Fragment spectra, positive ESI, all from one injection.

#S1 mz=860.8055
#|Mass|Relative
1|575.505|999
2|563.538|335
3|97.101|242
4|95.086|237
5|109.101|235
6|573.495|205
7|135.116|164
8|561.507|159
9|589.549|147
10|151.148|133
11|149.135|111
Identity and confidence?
Best ion formula, uncertain: C55H106NO5+. Eluted at 1279 s. Energy setting: 30.

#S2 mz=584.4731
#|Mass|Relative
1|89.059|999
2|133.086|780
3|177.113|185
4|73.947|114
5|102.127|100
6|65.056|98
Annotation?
Tentatively CCCCCCCCCCCCCCOCCOCCOCCOCCOCCOCCOCCOCCO or a related isomer (C30H62O9, [M+NH4]+). Likely class: Organooxygen compounds. Eluted at 1280 s. Energy setting: 30.
Possible structures for C30H62O9 [M+NH4]+ (probability): CCCCCCCCCCCCCCOCCOCCOCCOCCOCCOCCOCCOCCO, p=59% | none of these, p=41%
Peaks: m/z 89.059 C4H9O2+ | m/z 133.086 C6H13O3+ | m/z 177.113 C8H17O4+

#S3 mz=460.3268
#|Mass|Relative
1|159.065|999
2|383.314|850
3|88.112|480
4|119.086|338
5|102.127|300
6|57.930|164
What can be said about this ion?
By mass alone: 159.065 C7H11O4+, 102.127 C6H16N+, 88.112 C5H14N+. The spectrum may be mixed. Eluted at 1280 s. Energy setting: 30.

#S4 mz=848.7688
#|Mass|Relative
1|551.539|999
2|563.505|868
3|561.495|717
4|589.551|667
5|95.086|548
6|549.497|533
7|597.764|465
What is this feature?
Best ion formula, uncertain: C53H102NO6+. The spectrum may be mixed. Eluted at 1280 s. Energy setting: 30.

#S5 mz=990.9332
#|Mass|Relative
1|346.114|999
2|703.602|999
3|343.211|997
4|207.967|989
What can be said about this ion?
Best ion formula, uncertain: C63H122NO6+. What was isolated is the M+2 isotope of that ion. Eluted at 1280 s. Energy setting: 30.

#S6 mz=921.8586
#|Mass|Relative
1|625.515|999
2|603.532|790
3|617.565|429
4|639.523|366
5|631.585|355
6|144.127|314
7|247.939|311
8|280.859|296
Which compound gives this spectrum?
The ion is C57H113N2O6+. Another ion of the same compound would help confirm this. Eluted at 1279 s. Energy setting: 30.

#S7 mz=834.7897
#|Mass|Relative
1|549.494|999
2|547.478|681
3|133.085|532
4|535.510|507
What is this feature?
Best ion formula, uncertain: C53H104NO5+. A better scan would help confirm this. Much of the strong signal is not assigned to this ion. Eluted at 1279 s. Energy setting: 30.

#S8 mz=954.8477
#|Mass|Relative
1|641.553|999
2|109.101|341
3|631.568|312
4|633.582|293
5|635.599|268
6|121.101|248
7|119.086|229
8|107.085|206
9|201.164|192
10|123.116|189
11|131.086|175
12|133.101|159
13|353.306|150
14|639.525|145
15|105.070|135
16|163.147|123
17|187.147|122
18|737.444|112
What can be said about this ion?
The ion is C61H112NO6+. Likely class: Glycerolipids. Eluted at 1279 s. Energy setting: 30.
Peaks: m/z 105.070 C8H9+ | m/z 107.085 C8H11+ | m/z 109.101 C8H13+ | m/z 119.086 C9H11+ | m/z 121.101 C9H13+ | m/z 123.116 C9H15+ | m/z 131.086 C10H11+ | m/z 133.101 C10H13+ | m/z 163.147 C12H19+ | m/z 187.147 C14H19+ | m/z 201.164 C15H21+ | m/z 633.582 C41H77O4+ | m/z 635.599 C44H77NO+•

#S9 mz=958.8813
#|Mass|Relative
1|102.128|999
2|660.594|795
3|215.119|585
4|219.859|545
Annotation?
The ion is C61H116NO6+. A better scan would help confirm this. Eluted at 1281 s. Energy setting: 30.

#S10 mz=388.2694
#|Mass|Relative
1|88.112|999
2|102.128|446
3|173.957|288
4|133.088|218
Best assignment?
Best ion formula, uncertain: C20H38NO6+. A better scan would help confirm this. Eluted at 1280 s. Energy setting: 30.
Peaks: m/z 88.112 C5H14N+ | m/z 102.128 C6H16N+ | m/z 133.088 C9H11N+•

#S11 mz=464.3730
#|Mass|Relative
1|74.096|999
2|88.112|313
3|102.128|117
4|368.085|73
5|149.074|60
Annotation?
Best ion formula, uncertain: C28H50NO4+. Eluted at 1278 s. Energy setting: 30.
Peaks: m/z 74.096 C4H12N+ | m/z 88.112 C5H14N+ | m/z 102.128 C6H16N+

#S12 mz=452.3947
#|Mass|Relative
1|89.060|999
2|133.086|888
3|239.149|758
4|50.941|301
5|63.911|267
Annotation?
C24H54NO6+; most likely C24H50O6 as [M+NH4]+. No structure assigned. Eluted at 1279 s. Energy setting: 30.
Possible structures for C24H50O6 [M+NH4]+ (probability): CCCCCCCCCCCCCCOCCOCCOCCOCCOCCO, p=27% | none of these, p=73%
Peaks: m/z 239.149 C10H23O6+

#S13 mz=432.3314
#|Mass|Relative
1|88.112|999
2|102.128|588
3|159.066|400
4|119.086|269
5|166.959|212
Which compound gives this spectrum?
Best ion formula, uncertain: C23H46NO6+. A better scan would help confirm this. Eluted at 1280 s. Energy setting: 30.
Peaks: m/z 88.112 C5H14N+ | m/z 102.128 C6H16N+ | m/z 119.086 C9H11+ | m/z 159.066 C7H11O4+

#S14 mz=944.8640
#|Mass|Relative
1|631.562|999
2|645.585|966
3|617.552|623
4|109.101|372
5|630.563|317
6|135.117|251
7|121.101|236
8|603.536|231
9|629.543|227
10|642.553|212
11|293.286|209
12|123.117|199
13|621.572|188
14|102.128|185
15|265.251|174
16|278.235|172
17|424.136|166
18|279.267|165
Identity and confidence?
The ion is C60H114NO6+. Eluted at 1281 s. Energy setting: 30.

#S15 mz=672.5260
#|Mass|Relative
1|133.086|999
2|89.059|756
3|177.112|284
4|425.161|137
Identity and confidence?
C34H74NO11+; most likely C34H70O11 as [M+NH4]+. No structure assigned. Likely class: Organooxygen compounds. Eluted at 1279 s. Energy setting: 30.
Possible structures for C34H70O11 [M+NH4]+ (probability): CCCCCCCCCCCCCCOCCOCCOCCOCCOCCOCCOCCOCCOCCOCCO, p=35% | none of these, p=65%
Peaks: m/z 89.059 C4H9O2+ | m/z 133.086 C6H13O3+ | m/z 177.112 C8H17O4+

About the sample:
Organism or sample type: Caenorhabditis elegans
Instrument: Thermo Orbitrap ID-X Tribrid
Study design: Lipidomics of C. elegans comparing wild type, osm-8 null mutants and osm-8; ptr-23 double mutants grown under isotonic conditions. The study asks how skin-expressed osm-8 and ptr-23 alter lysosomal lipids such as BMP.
Run details: time: day 1 adult; method: positive mode lipidomics, C18; genotype: osm-8(dr170) mutant; medium: NGM plates with OP50, 51 mM NaCl; material: whole worms (day 1 adults)
Title: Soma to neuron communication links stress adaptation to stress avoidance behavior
